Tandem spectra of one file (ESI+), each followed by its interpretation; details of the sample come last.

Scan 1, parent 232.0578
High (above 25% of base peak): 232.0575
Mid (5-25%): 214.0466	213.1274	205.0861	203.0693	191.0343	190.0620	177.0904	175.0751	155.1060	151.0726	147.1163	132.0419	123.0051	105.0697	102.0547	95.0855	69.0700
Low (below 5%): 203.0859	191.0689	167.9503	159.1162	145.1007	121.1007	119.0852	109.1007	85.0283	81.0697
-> Likely formula C10H11NO4 ([M+Na]+, ion C10H11NNaO4+). It comes off at 103 s.

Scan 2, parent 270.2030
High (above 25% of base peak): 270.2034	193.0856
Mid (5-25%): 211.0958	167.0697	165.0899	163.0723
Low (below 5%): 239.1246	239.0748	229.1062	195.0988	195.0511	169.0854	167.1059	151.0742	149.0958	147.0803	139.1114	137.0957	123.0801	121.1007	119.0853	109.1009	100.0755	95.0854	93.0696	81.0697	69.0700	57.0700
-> By mass alone: 69.0700 C5H9+, 57.0700 C4H9+. Formula: undetermined. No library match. It comes off at 151 s.

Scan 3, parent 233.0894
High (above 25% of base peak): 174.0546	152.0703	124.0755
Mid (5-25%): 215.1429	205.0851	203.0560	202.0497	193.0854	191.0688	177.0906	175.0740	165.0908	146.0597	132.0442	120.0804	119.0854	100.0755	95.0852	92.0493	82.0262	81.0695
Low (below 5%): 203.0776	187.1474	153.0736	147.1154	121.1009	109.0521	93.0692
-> By mass alone: 152.0703 C8H10NO2+, 124.0755 C7H10NO+, 120.0804 C8H10N+, 100.0755 C5H10NO+, 95.0852 C7H11+, 92.0493 C6H6N+, 81.0695 C6H9+. Formula: undetermined. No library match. It comes off at 160 s.

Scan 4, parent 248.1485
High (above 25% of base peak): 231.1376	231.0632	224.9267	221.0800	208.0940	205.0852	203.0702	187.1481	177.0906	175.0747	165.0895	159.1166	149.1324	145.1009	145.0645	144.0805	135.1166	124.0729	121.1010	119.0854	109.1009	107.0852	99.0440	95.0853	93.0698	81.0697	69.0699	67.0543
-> By mass alone: 149.1324 C11H17+, 145.1009 C11H13+, 135.1166 C10H15+, 121.1010 C9H13+, 119.0854 C9H11+, 109.1009 C8H13+, 99.0440 C5H7O2+, 95.0853 C7H11+, 93.0698 C7H9+, 81.0697 C6H9+, 69.0699 C5H9+, 67.0543 C5H7+. Formula: undetermined. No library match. It comes off at 57 s.

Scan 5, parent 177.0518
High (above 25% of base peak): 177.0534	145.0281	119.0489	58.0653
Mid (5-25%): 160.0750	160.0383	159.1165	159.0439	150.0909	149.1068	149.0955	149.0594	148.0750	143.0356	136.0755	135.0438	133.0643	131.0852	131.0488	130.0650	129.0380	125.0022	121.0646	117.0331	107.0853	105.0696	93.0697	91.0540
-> By mass alone: 121.0646 C8H9O+, 105.0696 C8H9+, 93.0697 C7H9+, 91.0540 C7H7+, 58.0653 C3H8N+. Often a marker: 91.0540 (benzyl or tropylium); isomers are possible. Formula: undetermined. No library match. It comes off at 157 s.

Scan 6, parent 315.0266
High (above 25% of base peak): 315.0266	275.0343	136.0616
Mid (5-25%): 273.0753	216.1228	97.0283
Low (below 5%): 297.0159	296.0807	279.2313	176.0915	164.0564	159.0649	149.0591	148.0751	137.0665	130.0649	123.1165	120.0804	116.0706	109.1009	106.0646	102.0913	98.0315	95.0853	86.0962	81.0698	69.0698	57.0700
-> By mass alone: 136.0616 C5H6N5+, 97.0283 C5H5O2+. Often a marker: 136.0616 (protonated adenine); isomers are possible. Formula: undetermined. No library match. It comes off at 23 s.

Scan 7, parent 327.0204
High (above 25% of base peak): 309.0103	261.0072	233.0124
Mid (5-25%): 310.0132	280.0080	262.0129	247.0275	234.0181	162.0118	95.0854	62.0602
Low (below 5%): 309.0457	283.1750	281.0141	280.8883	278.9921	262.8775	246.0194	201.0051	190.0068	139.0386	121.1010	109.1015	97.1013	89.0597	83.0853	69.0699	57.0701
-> Tentatively Hirudonucleodisulfide b, CSc1c(C(O)CO)sc2nc3[nH]c(=O)[nH]c(=O)c3nc12 (C11H10N4O4S2, [M+H]+). (p = 0.67). It comes off at 79 s.
Peak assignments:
- 309.0103 C11H9N4O3S2+ (H2O lost)
- 247.0275 C10H7N4O2S+ (CH4O2S lost)
- 233.0124 C9H5N4O2S+ (C2H6O2S lost)
- 162.0118 C7H4N3S+ (C4H7NO4S lost)
Structure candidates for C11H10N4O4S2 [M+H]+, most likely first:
- Hirudonucleodisulfide b, CSc1c(C(O)CO)sc2nc3[nH]c(=O)[nH]c(=O)c3nc12: 0.67
- other: 0.33

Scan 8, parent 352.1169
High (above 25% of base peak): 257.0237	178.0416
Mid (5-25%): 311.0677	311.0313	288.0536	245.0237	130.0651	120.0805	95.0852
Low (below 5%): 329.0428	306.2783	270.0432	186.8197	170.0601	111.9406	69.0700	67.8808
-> By mass alone: 130.0651 C9H8N+, 120.0805 C8H10N+, 95.0852 C7H11+. Often a marker: 130.0651 (indole methylene); isomers are possible. Formula: undetermined. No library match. It comes off at 44 s.

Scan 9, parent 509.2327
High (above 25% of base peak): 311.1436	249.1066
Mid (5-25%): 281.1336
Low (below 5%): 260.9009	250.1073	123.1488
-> Tentative formulas, best first: C21H37N2O12+ 0.73. Under C21H37N2O12+: assigned ions: 311.1436 C11H23N2O8+, 281.1336 C10H21N2O7+, 249.1066 C9H17N2O6+. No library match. It comes off at 148 s.

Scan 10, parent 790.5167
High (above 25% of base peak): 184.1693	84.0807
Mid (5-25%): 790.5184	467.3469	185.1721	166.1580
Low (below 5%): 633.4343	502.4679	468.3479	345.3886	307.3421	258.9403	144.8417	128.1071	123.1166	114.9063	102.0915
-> By mass alone: 166.1580 C11H20N+, 84.0807 C5H10N+. Often a marker: 84.0807 (lysine or pipecolate immonium); isomers are possible. Formula: undetermined. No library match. It comes off at 162 s.

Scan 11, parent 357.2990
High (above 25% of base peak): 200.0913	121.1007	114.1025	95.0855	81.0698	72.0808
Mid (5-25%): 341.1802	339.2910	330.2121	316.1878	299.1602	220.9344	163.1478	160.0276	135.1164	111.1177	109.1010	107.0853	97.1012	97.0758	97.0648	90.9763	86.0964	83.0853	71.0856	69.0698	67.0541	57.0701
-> Composition C21H41O4+; not identified further. It comes off at 81 s.

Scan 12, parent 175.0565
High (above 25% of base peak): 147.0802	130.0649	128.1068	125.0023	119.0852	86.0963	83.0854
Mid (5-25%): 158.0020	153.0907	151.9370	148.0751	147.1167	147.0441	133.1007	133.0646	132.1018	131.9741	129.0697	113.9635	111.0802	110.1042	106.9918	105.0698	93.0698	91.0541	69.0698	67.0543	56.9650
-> By mass alone: 129.0697 C10H9+, 91.0541 C7H7+. Often a marker: 91.0541 (benzyl or tropylium); isomers are possible. Formula: undetermined. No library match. It comes off at 135 s.

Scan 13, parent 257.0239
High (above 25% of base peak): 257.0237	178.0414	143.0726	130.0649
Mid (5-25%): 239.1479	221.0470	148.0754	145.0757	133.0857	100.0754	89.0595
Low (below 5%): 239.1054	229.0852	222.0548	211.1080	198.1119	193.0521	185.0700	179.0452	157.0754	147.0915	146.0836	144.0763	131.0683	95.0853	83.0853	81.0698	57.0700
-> Best ion formula, uncertain: C11H11Cl2N2O+. (p = 0.84). It comes off at 48 s.
Peak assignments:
- 257.0237 C11H11Cl2N2O+ precursor
- 221.0470 C11H10ClN2O+ (HCl lost)
- 178.0414 C10H9ClN+ (CH2ClNO lost)
- 148.0754 C9H10NO+ (C2HCl2N lost)
- 145.0757 C9H9N2+ (C2H2Cl2O lost)
- 143.0726 C10H9N+•
- 130.0649 C9H8N+ (C2H3Cl2NO lost)
- 100.0754 C5H10NO+ (C6HCl2N lost)

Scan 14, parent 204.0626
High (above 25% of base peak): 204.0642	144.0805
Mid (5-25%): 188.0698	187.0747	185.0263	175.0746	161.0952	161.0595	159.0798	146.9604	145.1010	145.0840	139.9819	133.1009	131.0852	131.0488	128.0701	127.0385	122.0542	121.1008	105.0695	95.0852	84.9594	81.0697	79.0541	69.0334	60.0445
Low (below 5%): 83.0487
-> By mass alone: 128.0701 C6H10NO2+, 127.0385 C6H7O3+, 105.0695 C8H9+, 95.0852 C7H11+, 81.0697 C6H9+, 79.0541 C6H7+, 69.0334 C4H5O+, 60.0445 C2H6NO+. Formula: undetermined. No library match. It comes off at 64 s.

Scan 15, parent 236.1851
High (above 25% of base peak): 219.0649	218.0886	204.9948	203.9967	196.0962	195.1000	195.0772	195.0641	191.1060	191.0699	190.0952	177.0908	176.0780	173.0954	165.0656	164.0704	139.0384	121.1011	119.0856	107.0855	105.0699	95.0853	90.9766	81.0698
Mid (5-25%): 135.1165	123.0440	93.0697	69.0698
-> Formula: undetermined. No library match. It comes off at 104 s.

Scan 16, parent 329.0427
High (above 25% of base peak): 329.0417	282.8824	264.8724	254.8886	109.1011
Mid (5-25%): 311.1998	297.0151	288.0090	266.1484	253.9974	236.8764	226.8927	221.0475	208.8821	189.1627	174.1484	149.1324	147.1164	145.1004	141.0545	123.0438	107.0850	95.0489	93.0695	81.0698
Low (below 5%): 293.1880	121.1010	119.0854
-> By mass alone: 145.1004 C11H13+, 141.0545 C7H9O3+, 123.0438 C7H7O2+, 121.1010 C9H13+, 119.0854 C9H11+, 109.1011 C8H13+, 107.0850 C8H11+, 95.0489 C6H7O+, 93.0695 C7H9+, 81.0698 C6H9+. Formula: undetermined. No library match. It comes off at 42 s.

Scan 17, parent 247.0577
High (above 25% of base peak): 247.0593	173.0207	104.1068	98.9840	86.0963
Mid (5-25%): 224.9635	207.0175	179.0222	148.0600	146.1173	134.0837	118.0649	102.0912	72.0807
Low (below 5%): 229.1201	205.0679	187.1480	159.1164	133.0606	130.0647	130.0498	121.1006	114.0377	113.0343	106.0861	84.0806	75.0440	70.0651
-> By mass alone: 102.0912 C5H12NO+, 86.0963 C5H12N+, 72.0807 C4H10N+. Often a marker: 86.0963 (leucine or isoleucine immonium); isomers are possible. Formula: undetermined. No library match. It comes off at 20 s.

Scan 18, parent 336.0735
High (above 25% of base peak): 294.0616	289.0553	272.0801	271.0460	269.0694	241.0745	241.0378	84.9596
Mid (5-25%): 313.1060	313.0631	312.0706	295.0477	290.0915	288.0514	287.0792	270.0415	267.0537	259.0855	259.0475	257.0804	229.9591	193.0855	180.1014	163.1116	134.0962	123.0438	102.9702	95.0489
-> By mass alone: 134.0962 C9H12N+, 123.0438 C7H7O2+, 95.0489 C6H7O+. Formula: undetermined. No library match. It comes off at 155 s.

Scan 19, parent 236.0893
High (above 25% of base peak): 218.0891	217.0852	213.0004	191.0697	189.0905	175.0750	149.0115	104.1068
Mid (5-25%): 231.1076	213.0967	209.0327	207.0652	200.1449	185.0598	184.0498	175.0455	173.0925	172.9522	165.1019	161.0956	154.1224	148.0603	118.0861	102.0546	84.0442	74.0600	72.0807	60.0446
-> Best ion formula, uncertain: C10H15NNaO4+. Another ion of the same compound would help confirm this. It comes off at 16 s.

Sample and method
Study organism: Alternaria
Acquired on: Q Exactive
Preparation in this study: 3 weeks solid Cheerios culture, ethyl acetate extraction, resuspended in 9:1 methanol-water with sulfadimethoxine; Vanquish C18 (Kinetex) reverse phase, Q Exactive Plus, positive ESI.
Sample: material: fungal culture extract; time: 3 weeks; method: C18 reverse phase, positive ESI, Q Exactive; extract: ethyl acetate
Dataset: Chemical and Genetic Fungal Diversity
Repository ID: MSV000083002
